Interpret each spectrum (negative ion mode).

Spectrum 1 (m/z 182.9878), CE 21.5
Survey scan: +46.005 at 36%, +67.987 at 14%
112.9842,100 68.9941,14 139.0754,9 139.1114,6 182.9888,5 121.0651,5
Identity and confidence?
Reads as inorganic or metal-containing ion. A better scan would help confirm this. Confidence 0.78. It comes off at 14.7 min.

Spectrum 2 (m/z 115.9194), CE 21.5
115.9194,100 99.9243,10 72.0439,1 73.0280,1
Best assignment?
Reads as inorganic or metal-containing ion. Confidence 0.80. It comes off at 14.7 min.

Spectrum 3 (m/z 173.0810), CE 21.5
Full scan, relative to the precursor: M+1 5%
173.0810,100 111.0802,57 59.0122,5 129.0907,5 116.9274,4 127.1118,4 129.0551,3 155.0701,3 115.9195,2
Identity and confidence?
Reads as inorganic or metal-containing ion. A better scan would help confirm this. Confidence 0.78. It comes off at 14.7 min.

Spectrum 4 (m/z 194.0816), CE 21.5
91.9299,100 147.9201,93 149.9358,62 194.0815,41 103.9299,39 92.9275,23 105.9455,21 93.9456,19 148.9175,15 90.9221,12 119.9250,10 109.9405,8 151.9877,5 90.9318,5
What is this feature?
Reads as inorganic or metal-containing ion. Confidence 0.80. The spectrum may be mixed. It comes off at 14.7 min.

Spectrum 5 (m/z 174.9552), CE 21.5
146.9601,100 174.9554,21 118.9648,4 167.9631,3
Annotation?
Reads as inorganic or metal-containing ion. A better scan would help confirm this. Confidence 0.78. It comes off at 14.8 min.

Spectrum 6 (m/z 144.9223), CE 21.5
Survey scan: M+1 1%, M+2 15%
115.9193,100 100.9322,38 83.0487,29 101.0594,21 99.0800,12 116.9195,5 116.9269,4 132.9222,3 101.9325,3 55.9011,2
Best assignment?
Reads as inorganic or metal-containing ion. Confidence 0.80. It comes off at 14.7 min.

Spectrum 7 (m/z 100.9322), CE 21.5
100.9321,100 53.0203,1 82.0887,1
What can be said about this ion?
Reads as inorganic or metal-containing ion. A better scan would help confirm this. Confidence 0.78. It comes off at 14.6 min.

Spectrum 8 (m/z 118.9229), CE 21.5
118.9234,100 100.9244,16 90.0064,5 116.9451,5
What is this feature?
Reads as inorganic or metal-containing ion. A better scan would help confirm this. Confidence 0.78. The spectrum may be mixed. It comes off at 14.6 min.

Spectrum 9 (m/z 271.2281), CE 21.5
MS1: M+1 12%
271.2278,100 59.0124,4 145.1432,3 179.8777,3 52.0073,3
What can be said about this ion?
Best ion formula, uncertain: C16H31O3-. It comes off at 14.8 min.

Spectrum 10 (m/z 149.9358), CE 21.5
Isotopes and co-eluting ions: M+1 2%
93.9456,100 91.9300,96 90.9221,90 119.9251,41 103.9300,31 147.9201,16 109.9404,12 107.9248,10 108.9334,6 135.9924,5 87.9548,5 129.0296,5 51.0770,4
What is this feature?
Reads as inorganic or metal-containing ion. Confidence 0.80. It comes off at 14.7 min.

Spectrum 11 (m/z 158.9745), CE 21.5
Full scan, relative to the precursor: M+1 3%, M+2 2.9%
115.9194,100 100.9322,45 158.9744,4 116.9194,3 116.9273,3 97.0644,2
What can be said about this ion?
Reads as inorganic or metal-containing ion. Confidence 0.80. It comes off at 14.7 min.

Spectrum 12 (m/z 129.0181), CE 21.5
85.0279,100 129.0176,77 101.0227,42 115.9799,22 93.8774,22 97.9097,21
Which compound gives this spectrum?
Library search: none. No confident formula. Losses from the precursor: CO to 101.0227, CO2 to 85.0279. The spectrum may be mixed. It comes off at 14.7 min.

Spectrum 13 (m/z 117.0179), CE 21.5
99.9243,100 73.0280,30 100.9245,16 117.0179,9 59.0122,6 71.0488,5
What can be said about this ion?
Reads as inorganic or metal-containing ion. Confidence 0.80. The spectrum may be mixed. It comes off at 14.7 min.

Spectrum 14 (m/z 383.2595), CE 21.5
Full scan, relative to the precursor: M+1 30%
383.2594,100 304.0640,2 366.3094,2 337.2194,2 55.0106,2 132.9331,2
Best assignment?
Composition C25H35O3-; not identified further. A better scan would help confirm this. It comes off at 14.7 min.

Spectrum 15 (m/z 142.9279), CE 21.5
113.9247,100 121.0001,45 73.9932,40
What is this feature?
Reads as inorganic or metal-containing ion. A better scan would help confirm this. Confidence 0.78. The spectrum may be mixed. It comes off at 14.7 min.

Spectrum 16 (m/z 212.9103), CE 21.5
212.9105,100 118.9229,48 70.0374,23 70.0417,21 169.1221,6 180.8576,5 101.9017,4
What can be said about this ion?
Reads as inorganic or metal-containing ion. A better scan would help confirm this. Confidence 0.78. It comes off at 14.7 min.

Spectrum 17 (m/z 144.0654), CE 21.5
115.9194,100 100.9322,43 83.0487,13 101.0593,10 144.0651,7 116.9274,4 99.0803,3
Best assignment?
Reads as inorganic or metal-containing ion. Confidence 0.80. It comes off at 14.7 min.

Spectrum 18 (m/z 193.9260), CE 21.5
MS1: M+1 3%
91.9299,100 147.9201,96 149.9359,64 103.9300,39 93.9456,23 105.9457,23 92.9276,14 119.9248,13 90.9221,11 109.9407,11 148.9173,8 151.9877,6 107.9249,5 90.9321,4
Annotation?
Reads as inorganic or metal-containing ion. Confidence 0.80. It comes off at 14.6 min.

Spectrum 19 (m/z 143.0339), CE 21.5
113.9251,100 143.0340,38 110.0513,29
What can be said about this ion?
Reads as inorganic or metal-containing ion. A better scan would help confirm this. Confidence 0.78. The spectrum may be mixed. It comes off at 14.6 min.

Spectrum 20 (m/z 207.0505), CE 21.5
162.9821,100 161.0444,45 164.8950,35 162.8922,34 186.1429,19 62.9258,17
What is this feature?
Reads as inorganic or metal-containing ion. Confidence 0.80. The spectrum may be mixed. It comes off at 14.7 min.

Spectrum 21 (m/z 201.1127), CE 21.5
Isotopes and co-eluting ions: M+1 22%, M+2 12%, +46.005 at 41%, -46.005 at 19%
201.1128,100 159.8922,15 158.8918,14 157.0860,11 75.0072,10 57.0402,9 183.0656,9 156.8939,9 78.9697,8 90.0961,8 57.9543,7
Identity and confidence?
Best ion formula, uncertain: C10H17O4-. A better scan would help confirm this. It comes off at 14.7 min.

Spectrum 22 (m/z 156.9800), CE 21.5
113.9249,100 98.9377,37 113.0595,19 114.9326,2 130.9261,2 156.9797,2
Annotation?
Reads as inorganic or metal-containing ion. Confidence 0.80. It comes off at 14.7 min.

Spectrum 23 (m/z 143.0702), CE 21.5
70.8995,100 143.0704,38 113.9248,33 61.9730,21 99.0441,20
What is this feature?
Reads as inorganic or metal-containing ion. A better scan would help confirm this. Confidence 0.78. The spectrum may be mixed. It comes off at 14.7 min.

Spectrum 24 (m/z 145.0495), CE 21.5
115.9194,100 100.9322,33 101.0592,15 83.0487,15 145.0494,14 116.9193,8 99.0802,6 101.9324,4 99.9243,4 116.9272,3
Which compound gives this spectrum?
Reads as inorganic or metal-containing ion. Confidence 0.80. The spectrum may be mixed. It comes off at 14.7 min.

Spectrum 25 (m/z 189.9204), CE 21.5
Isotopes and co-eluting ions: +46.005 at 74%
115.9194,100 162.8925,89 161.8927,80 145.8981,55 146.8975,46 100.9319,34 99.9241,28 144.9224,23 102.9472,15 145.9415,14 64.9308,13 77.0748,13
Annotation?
Reads as inorganic or metal-containing ion. Confidence 0.80. It comes off at 14.6 min.

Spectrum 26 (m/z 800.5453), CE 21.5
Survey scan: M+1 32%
279.2329,100[C18H31O2-] 800.5444,98[C41H80NNaO10P- (precursor)] 269.2482,30[C17H33O2-] 754.5062,7 293.2487,6[C19H33O2-] 538.3170,5 88.9513,5 793.6395,4 341.1469,3 576.7241,3 88.9466,3 249.3002,3
Which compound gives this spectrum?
Best ion formula, uncertain: C41H80NNaO10P-. Another ion of the same compound would help confirm this. Confidence 0.84. It comes off at 14.7 min.

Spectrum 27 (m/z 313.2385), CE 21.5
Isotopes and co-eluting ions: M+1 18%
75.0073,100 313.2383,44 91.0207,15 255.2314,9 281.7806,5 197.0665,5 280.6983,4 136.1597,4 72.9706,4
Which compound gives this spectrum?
Ion C18H33O4-, likely [M-H]- of C18H34O4; structure open. It comes off at 14.7 min.

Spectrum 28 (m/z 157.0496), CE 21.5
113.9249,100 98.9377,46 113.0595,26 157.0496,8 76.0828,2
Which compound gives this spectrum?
Reads as inorganic or metal-containing ion. A better scan would help confirm this. Confidence 0.78. The spectrum may be mixed. It comes off at 14.8 min.

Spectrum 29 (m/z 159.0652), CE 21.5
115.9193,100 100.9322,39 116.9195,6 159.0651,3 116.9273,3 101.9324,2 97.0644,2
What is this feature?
Reads as inorganic or metal-containing ion. Confidence 0.80. The spectrum may be mixed. It comes off at 14.7 min.

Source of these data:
Sample origin: Solanum lycopersicum
Mass spectrometer: Thermo Q Exactive Plus Orbitrap
Run details: method: C30 reversed phase, negative mode; strain: Moneymaker; material: roots; extract: isopropanol/chloroform/methanol lipid extraction; treatment: control (no waterlogging)
Project: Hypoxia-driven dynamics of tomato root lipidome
